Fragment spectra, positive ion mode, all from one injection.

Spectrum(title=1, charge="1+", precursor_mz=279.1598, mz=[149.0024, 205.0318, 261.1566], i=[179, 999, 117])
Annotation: The ion is C16H23O4+. This scan alone may not settle the call. Some main peaks are unassigned, so the spectrum may be mixed. tR 9.7 min.

Spectrum(title=2, charge="1+", precursor_mz=279.1594, mz=[149.0238, 279.1574], i=[999, 93], ann=["C8H5O3+", "C16H23O4+ (precursor)"])
Annotation: C16H23O4+; most likely C16H22O4 as [M+H]+. No structure assigned. Likely class: Benzene and substituted derivatives. This scan alone may not settle the call. tR 10.0 min.
Candidates for C16H22O4 [M+H]+, with the chance of each: 0.32 Dibutyl phthalate, CCCCOC(=O)c1ccccc1C(=O)OCCCC; 0.05 Diisobutyl phthalate, CC(C)COC(=O)c1ccccc1C(=O)OCC(C)C; 0.04 Octyl hydrogen phthalate, CCCCCCCCOC(=O)c1ccccc1C(=O)O; 0.59 not listed

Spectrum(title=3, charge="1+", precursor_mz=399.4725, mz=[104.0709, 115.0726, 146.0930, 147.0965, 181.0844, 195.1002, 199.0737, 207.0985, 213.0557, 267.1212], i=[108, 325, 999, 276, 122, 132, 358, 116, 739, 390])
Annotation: By mass alone: 146.0930 C5H12N3O2+, 104.0709 C4H10NO2+. No confident formula. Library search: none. tR 11.0 min.

Spectrum(title=4, charge="1+", precursor_mz=279.1599, mz=[137.0965, 149.0238, 279.1562], i=[33, 999, 97], ann=["", "C8H5O3+", "C16H23O4+ (precursor)"])
Annotation: Tentatively Dibutyl phthalate, CCCCOC(=O)c1ccccc1C(=O)OCCCC or a related isomer (C16H22O4, [M+H]+). Likely class: Benzene and substituted derivatives. tR 10.6 min.
Candidates for C16H22O4 [M+H]+, with the chance of each: 0.52 Dibutyl phthalate, CCCCOC(=O)c1ccccc1C(=O)OCCCC; 0.07 Diisobutyl phthalate, CC(C)COC(=O)c1ccccc1C(=O)OCC(C)C; 0.05 MEHP, CCCCC(CC)COC(=O)c1ccccc1C(=O)O; 0.36 not listed

Spectrum(title=5, charge="1+", precursor_mz=328.3216, mz=[95.0856, 97.1012, 109.1012, 111.1170, 123.1173, 215.0726, 267.2693, 310.3114, 311.2953, 328.3220], i=[126, 55, 75, 39, 50, 37, 66, 332, 999, 973], ann=["C7H11+", "C7H13+", "C8H13+", "", "C9H15+", "", "C18H35O+", "C20H40NO+", "C20H39O2+", "C20H42NO2+ (precursor)"])
Annotation: Likely NAE 18:0, CCCCCCCCCCCCCCCCCC(=O)NCCO or a close isomer (C20H41NO2, [M+H]+). Likely class: Organonitrogen compounds. tR 10.9 min.
Candidates for C20H41NO2 [M+H]+, with the chance of each: 0.70 NAE 18:0, CCCCCCCCCCCCCCCCCC(=O)NCCO; 0.30 not listed

Spectrum(title=6, charge="1+", precursor_mz=279.1598, mz=[149.0238, 279.1576], i=[999, 155], ann=["C8H5O3+", "C16H23O4+ (precursor)"])
Annotation: C16H23O4+; most likely C16H22O4 as [M+H]+. No structure assigned. Likely class: Benzene and substituted derivatives. This scan alone may not settle the call. tR 10.3 min.
Candidates for C16H22O4 [M+H]+, with the chance of each: 0.30 Dibutyl phthalate, CCCCOC(=O)c1ccccc1C(=O)OCCCC; 0.05 Diisobutyl phthalate, CC(C)COC(=O)c1ccccc1C(=O)OCC(C)C; 0.04 Octyl hydrogen phthalate, CCCCCCCCOC(=O)c1ccccc1C(=O)O; 0.61 not listed

Spectrum(title=7, charge="1+", precursor_mz=279.1597, mz=[149.0239, 279.1579], i=[999, 169], ann=["C8H5O3+", "C16H23O4+ (precursor)"])
Annotation: Tentatively Dibutyl phthalate, CCCCOC(=O)c1ccccc1C(=O)OCCCC or a related isomer (C16H22O4, [M+H]+). Likely class: Benzene and substituted derivatives. tR 11.0 min.
Candidates for C16H22O4 [M+H]+, with the chance of each: 0.37 Dibutyl phthalate, CCCCOC(=O)c1ccccc1C(=O)OCCCC; 0.06 Octyl hydrogen phthalate, CCCCCCCCOC(=O)c1ccccc1C(=O)O; 0.06 Diisobutyl phthalate, CC(C)COC(=O)c1ccccc1C(=O)OCC(C)C; 0.51 not listed

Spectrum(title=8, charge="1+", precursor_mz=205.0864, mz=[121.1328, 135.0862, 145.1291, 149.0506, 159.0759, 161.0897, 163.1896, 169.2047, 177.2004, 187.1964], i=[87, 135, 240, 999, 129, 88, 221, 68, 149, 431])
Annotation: Tentative composition C12H13O3+. This scan alone may not settle the call. Some main peaks are unassigned, so the spectrum may be mixed. tR 10.6 min.

Spectrum(title=9, charge="1+", precursor_mz=518.3406, mz=[176.0171, 227.1488, 253.7744, 355.3044, 389.1892, 403.0768, 434.2504, 445.2514, 469.7872, 501.3138], i=[46, 44, 44, 44, 999, 56, 47, 784, 48, 392], ann=["", "", "", "", "C22H30O4P+", "", "", "C26H38O4P+", "", "C30H46O4P+"])
Annotation: Tentative composition C30H49NO4P+. Another ion of the same compound would help confirm this. tR 11.3 min.

Spectrum(title=10, charge="1+", precursor_mz=279.1598, mz=[149.0238, 279.1577], i=[999, 136], ann=["C8H5O3+", "C16H23O4+ (precursor)"])
Annotation: Tentatively Dibutyl phthalate, CCCCOC(=O)c1ccccc1C(=O)OCCCC or a related isomer (C16H22O4, [M+H]+). tR 11.2 min.
Candidates for C16H22O4 [M+H]+, with the chance of each: 0.51 Dibutyl phthalate, CCCCOC(=O)c1ccccc1C(=O)OCCCC; 0.07 Diisobutyl phthalate, CC(C)COC(=O)c1ccccc1C(=O)OCC(C)C; 0.05 MEHP, CCCCC(CC)COC(=O)c1ccccc1C(=O)O; 0.37 not listed

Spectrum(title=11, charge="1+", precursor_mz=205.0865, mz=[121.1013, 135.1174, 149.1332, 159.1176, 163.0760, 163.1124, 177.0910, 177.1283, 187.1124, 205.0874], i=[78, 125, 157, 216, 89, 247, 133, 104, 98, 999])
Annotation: Tentative composition C12H13O3+. This scan alone may not settle the call. tR 10.4 min.

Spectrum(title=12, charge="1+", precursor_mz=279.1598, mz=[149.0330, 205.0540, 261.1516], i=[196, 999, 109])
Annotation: The ion is C16H23O4+. This scan alone may not settle the call. Some main peaks are unassigned, so the spectrum may be mixed. tR 10.3 min.

Spectrum(title=13, charge="1+", precursor_mz=328.3217, mz=[95.0856, 97.1013, 109.1014, 111.1169, 123.1172, 267.2692, 310.3114, 311.2954, 328.3221], i=[115, 55, 82, 33, 50, 62, 323, 976, 999], ann=["C7H11+", "C7H13+", "C8H13+", "", "C9H15+", "C18H35O+", "C20H40NO+", "C20H39O2+", "C20H42NO2+ (precursor)"])
Annotation: Likely NAE 18:0, CCCCCCCCCCCCCCCCCC(=O)NCCO or a close isomer (C20H41NO2, [M+H]+). Likely class: Organonitrogen compounds. tR 10.7 min.
Candidates for C20H41NO2 [M+H]+, with the chance of each: 0.70 NAE 18:0, CCCCCCCCCCCCCCCCCC(=O)NCCO; 0.30 not listed

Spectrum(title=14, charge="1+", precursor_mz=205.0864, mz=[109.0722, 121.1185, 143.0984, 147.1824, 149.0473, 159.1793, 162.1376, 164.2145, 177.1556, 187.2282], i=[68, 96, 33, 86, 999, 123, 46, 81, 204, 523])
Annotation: Tentative composition C12H13O3+. This scan alone may not settle the call. Some main peaks are unassigned, so the spectrum may be mixed. tR 10.3 min.

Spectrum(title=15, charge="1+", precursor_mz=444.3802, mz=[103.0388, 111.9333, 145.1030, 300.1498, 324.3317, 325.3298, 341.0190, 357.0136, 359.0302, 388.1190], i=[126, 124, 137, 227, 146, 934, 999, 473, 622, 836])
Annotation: Likely siloxane background ion. tR 10.2 min.

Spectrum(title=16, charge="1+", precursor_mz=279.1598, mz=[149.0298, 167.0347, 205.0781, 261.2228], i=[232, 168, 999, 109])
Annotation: The ion is C16H23O4+. This scan alone may not settle the call. Some main peaks are unassigned, so the spectrum may be mixed. tR 11.2 min.

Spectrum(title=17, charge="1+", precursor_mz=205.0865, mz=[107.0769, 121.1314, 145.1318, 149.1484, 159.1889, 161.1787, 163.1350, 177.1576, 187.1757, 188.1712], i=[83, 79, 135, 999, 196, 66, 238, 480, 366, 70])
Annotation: Tentative composition C12H13O3+. This scan alone may not settle the call. Some main peaks are unassigned, so the spectrum may be mixed. tR 9.8 min.

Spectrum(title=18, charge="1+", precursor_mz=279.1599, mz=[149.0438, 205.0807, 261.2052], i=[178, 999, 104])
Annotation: The ion is C16H23O4+. This scan alone may not settle the call. Some main peaks are unassigned, so the spectrum may be mixed. tR 10.7 min.

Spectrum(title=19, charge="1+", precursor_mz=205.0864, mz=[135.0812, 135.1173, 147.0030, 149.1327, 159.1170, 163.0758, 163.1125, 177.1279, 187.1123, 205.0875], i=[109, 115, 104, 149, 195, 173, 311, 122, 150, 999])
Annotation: Tentative composition C12H13O3+. This scan alone may not settle the call. tR 10.3 min.

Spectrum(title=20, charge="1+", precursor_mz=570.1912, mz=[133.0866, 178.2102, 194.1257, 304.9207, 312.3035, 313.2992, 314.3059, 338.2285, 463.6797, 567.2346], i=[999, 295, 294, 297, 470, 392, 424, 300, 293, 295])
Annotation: Tentative composition C28H32N3O8S+. Some main peaks are unassigned, so the spectrum may be mixed. tR 11.2 min.

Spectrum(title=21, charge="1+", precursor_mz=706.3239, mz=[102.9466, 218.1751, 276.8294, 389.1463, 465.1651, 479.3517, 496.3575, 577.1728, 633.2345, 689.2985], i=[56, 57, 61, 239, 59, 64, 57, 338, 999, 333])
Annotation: Neutral losses: NH3 to 689.2985. Ranked ion formulas (unconfirmed): C39H48NO11+, score 0.69. Assuming C39H48NO11+: assigned ions: 689.2985 C39H45O11+, 633.2345 C35H37O11+, 577.1728 C31H29O11+, 496.3575 C35H46NO+, 218.1751 C11H24NO3+. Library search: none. tR 9.9 min.

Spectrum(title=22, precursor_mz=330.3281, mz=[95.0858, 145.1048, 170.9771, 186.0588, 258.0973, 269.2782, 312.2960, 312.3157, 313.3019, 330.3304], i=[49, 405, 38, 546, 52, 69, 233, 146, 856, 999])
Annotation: Tentative composition C20H42NO2+. The selected precursor is its M+2 isotope peak. tR 10.8 min.

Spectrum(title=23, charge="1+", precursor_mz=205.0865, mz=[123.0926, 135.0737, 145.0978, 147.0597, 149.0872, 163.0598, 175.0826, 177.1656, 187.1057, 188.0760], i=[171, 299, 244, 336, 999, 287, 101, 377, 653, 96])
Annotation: Tentative composition C12H13O3+. This scan alone may not settle the call. Some main peaks are unassigned, so the spectrum may be mixed. tR 10.4 min.

Spectrum(title=24, charge="1+", precursor_mz=279.1595, mz=[149.0237, 279.1568], i=[999, 156], ann=["C8H5O3+", "C16H23O4+ (precursor)"])
Annotation: Tentatively Dibutyl phthalate, CCCCOC(=O)c1ccccc1C(=O)OCCCC or a related isomer (C16H22O4, [M+H]+). Likely class: Benzene and substituted derivatives. tR 10.1 min.
Candidates for C16H22O4 [M+H]+, with the chance of each: 0.51 Dibutyl phthalate, CCCCOC(=O)c1ccccc1C(=O)OCCCC; 0.07 Diisobutyl phthalate, CC(C)COC(=O)c1ccccc1C(=O)OCC(C)C; 0.05 MEHP, CCCCC(CC)COC(=O)c1ccccc1C(=O)O; 0.37 not listed

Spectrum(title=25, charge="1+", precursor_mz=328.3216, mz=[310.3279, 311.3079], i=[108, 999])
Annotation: The ion is C20H42NO2+. Some main peaks are unassigned, so the spectrum may be mixed. tR 10.9 min.

Spectrum(title=26, charge="1+", precursor_mz=722.4163, mz=[191.1436, 213.1259, 532.2797, 722.4161], i=[28, 203, 562, 999], ann=["C13H19O+", "C13H18NaO+", "", "C42H57N3NaO6+ (precursor)"])
Annotation: Tentatively Antioxidant TH-1790, Cc1cc(C(C)(C)C)c(O)c(C)c1Cn1c(=O)n(Cc2c(C)cc(C(C)(C)C)c(O)c2C)c(=O)n(Cc2c(C)cc(C(C)(C)C)c(O)c2C)c1=O (C42H57N3O6, [M+Na]+). tR 10.6 min.
Candidates for C42H57N3O6 [M+Na]+, with the chance of each: 0.57 Antioxidant TH-1790, Cc1cc(C(C)(C)C)c(O)c(C)c1Cn1c(=O)n(Cc2c(C)cc(C(C)(C)C)c(O)c2C)c(=O)n(Cc2c(C)cc(C(C)(C)C)c(O)c2C)c1=O; 0.04 CCc1cc(Cn2c(=O)n(Cc3cc(CC)c(O)c(C(C)(C)C)c3)c(=O)n(Cc3cc(CC)c(O)c(C(C)(C)C)c3)c2=O)cc(C(C)(C)C)c1O; 0.04 CC(C)c1cc(Cn2c(=O)n(Cc3cc(C(C)C)c(O)c(C(C)C)c3)c(=O)n(Cc3cc(C(C)C)c(O)c(C(C)C)c3)c2=O)cc(C(C)C)c1O; 0.35 not listed

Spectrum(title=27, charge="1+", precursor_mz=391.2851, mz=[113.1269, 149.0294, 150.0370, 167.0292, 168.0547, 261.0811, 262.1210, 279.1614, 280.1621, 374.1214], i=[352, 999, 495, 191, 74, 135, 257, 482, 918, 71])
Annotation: Tentative composition C24H39O4+. This scan alone may not settle the call. Some main peaks are unassigned, so the spectrum may be mixed. tR 11.4 min.

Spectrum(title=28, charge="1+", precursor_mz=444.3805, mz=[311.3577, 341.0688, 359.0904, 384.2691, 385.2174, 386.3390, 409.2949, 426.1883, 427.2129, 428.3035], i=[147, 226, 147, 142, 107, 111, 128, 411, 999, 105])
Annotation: Likely siloxane background ion. This scan alone may not settle the call. tR 10.3 min.

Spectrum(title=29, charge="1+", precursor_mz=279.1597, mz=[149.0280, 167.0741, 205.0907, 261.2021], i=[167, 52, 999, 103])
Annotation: The ion is C16H23O4+. Some main peaks are unassigned, so the spectrum may be mixed. tR 11.0 min.

Spectrum(title=30, charge="1+", precursor_mz=279.1597, mz=[149.0238, 279.1572], i=[999, 127], ann=["C8H5O3+", "C16H23O4+ (precursor)"])
Annotation: Tentatively Dibutyl phthalate, CCCCOC(=O)c1ccccc1C(=O)OCCCC or a related isomer (C16H22O4, [M+H]+). Likely class: Benzene and substituted derivatives. tR 10.8 min.
Candidates for C16H22O4 [M+H]+, with the chance of each: 0.51 Dibutyl phthalate, CCCCOC(=O)c1ccccc1C(=O)OCCCC; 0.07 Diisobutyl phthalate, CC(C)COC(=O)c1ccccc1C(=O)OCC(C)C; 0.05 MEHP, CCCCC(CC)COC(=O)c1ccccc1C(=O)O; 0.37 not listed

Spectrum(title=31, charge="1+", precursor_mz=279.1598, mz=[149.0239, 223.1698, 279.1557], i=[999, 33, 98], ann=["C8H5O3+", "", ""])
Annotation: Tentatively Dibutyl phthalate, CCCCOC(=O)c1ccccc1C(=O)OCCCC or a related isomer (C16H22O4, [M+H]+). Likely class: Benzene and substituted derivatives. tR 9.7 min.
Candidates for C16H22O4 [M+H]+, with the chance of each: 0.51 Dibutyl phthalate, CCCCOC(=O)c1ccccc1C(=O)OCCCC; 0.07 Diisobutyl phthalate, CC(C)COC(=O)c1ccccc1C(=O)OCC(C)C; 0.05 MEHP, CCCCC(CC)COC(=O)c1ccccc1C(=O)O; 0.37 not listed

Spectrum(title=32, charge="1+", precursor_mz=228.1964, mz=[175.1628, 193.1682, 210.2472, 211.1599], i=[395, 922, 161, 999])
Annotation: Tentative composition C13H26NO2+. This scan alone may not settle the call. Some main peaks are unassigned, so the spectrum may be mixed. tR 9.7 min.

Spectrum(title=33, charge="1+", precursor_mz=279.1597, mz=[149.0239, 279.1577], i=[999, 131], ann=["C8H5O3+", "C16H23O4+ (precursor)"])
Annotation: Tentatively Dibutyl phthalate, CCCCOC(=O)c1ccccc1C(=O)OCCCC or a related isomer (C16H22O4, [M+H]+). Likely class: Benzene and substituted derivatives. tR 10.5 min.
Candidates for C16H22O4 [M+H]+, with the chance of each: 0.52 Dibutyl phthalate, CCCCOC(=O)c1ccccc1C(=O)OCCCC; 0.07 Diisobutyl phthalate, CC(C)COC(=O)c1ccccc1C(=O)OCC(C)C; 0.05 MEHP, CCCCC(CC)COC(=O)c1ccccc1C(=O)O; 0.36 not listed

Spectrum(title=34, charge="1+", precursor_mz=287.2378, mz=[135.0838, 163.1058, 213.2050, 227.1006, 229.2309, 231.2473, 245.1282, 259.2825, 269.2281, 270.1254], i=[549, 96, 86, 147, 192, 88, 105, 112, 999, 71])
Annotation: Tentative composition C20H31O+. tR 9.9 min.

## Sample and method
Organism or sample type: Homo sapiens
Acquired on: LTQ Velos ETD
Run details: method: lipidomics LC-MS/MS positive mode; material: cerebrospinal fluid; clinical group: reference population (no known metabolic disease)
Title: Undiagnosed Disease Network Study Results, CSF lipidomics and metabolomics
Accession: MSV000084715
